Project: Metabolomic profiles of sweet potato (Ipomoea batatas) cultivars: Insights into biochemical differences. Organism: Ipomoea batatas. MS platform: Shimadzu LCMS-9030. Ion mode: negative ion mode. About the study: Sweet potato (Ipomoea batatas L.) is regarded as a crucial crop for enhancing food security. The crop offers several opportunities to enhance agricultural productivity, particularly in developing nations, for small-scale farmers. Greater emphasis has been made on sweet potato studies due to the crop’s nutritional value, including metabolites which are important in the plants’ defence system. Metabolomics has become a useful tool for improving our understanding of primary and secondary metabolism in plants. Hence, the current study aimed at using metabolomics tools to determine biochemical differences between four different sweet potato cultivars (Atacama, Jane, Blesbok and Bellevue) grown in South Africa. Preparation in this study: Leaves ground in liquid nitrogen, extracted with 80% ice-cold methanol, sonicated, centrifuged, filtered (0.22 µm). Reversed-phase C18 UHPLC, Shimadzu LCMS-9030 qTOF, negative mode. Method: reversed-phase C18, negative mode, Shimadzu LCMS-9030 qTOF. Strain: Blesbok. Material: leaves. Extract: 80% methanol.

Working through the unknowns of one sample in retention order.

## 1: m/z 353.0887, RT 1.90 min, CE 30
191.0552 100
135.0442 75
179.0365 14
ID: [M-H]- of C16H18O9; probably Chlorogenic Acid, O=C(C=Cc1ccc(O)c(O)c1)OC1CC(O)(C(=O)O)CC(O)C1O or a near isomer. Likely class: Cinnamic acids and derivatives. This scan alone may not settle the call.
Candidates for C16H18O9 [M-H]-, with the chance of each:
  Chlorogenic Acid, O=C(C=Cc1ccc(O)c(O)c1)OC1CC(O)(C(=O)O)CC(O)C1O: 31%
  Cryptochlorogenic acid, O=C(C=Cc1ccc(O)c(O)c1)OC1C(O)CC(O)(C(=O)O)CC1O: 5%
  O=C(C=Cc1ccc(O)c(O)c1)OC1CC(O)CC(O)(C(=O)O)C1O: 4%
  not listed: 60%
Fragment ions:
  135.0442 C8H7O2-
  191.0552 C7H11O6-

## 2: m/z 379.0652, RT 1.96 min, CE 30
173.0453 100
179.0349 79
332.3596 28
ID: C15H16NaO10-; most likely C14H16O8 as [M-H+HCOONa]-. No structure assigned. Another ion of the same compound would help confirm this.
Fragment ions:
  173.0453 C7H9O5-
  179.0349 C9H7O4-

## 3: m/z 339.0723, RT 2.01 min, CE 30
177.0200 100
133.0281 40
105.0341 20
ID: Tentatively Esculin, O=c1ccc2cc(OC3OC(CO)C(O)C(O)C3O)c(O)cc2o1 or a related isomer (C15H16O9, [M-H]-). Likely class: Coumarins and derivatives. The spectrum may be mixed.
Candidates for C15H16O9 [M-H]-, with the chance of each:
  Esculin, O=c1ccc2cc(OC3OC(CO)C(O)C(O)C3O)c(O)cc2o1: 52%
  Cichoriin, O=c1ccc2cc(O)c(OC3OC(CO)C(O)C(O)C3O)cc2o1: 6%
  Daphnin, O=c1ccc2ccc(OC3OC(CO)C(O)C(O)C3O)c(O)c2o1: 4%
  not listed: 38%
Fragment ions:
  105.0341 C7H5O-
  177.0200 C9H5O4-

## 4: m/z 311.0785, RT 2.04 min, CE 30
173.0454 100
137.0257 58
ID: The ion is C14H15O8-. Likely class: Organooxygen compounds.
Fragment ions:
  173.0454 C7H9O5-

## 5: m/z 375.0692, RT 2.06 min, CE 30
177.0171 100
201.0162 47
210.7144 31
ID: Tentatively Cryptochlorogenic acid, O=C(C=Cc1ccc(O)c(O)c1)OC1C(O)CC(O)(C(=O)O)CC1O or a related isomer (C16H18O9, [M+Na-2H]-). Another ion of the same compound would help confirm this.
Fragment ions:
  177.0171 C7H6NaO4-
  201.0162 C9H6NaO4-

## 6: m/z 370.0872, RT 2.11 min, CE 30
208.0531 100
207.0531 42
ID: Ion formula probably C18H16N3O4S-.
Fragment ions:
  207.0531 C10H9NO4-•
  208.0531 C14H8O2-•

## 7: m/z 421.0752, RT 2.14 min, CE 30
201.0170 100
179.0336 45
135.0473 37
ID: Ion formula probably C17H18NaO11-. Another ion of the same compound would help confirm this.
Fragment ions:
  201.0170 C9H6NaO4-

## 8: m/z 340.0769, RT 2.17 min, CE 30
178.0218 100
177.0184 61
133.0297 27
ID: Ion formula probably C15H15O9-. What was isolated is the M+1 isotope of that ion.
